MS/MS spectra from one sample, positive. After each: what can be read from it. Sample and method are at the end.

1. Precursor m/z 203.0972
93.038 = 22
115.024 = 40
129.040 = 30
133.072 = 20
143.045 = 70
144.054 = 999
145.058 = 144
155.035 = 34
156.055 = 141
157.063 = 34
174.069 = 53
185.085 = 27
Not annotated. Observed at 0.3 min.

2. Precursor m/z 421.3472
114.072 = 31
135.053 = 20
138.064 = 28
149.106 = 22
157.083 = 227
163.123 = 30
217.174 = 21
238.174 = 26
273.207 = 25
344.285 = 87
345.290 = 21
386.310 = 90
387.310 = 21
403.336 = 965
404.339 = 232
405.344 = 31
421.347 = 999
Ranked ion formulas (unconfirmed): C30H45O+ (20% of fragment height). Neutral losses: H2O to 403.336. Observed at 3.8 min.

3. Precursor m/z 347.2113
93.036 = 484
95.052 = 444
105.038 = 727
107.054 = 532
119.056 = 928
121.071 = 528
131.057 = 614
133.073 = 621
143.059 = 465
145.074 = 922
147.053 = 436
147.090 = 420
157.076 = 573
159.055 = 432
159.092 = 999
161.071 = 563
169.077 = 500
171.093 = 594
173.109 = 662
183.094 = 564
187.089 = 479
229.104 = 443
Small ions: 157.076 C10H9N2+. Observed at 3.9 min.

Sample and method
Species: Sarcophyton glaucum
Acquired on: maXis
Latitude and longitude as deposited: 7.21 N, 134.38 E
Method: C18 reverse phase, ESI positive, maXis
Extract: dichloromethane-methanol (1:1)
Material: soft coral tissue, dried
Genotype: clade D
Study: Sarcophyton coral samples from Palau
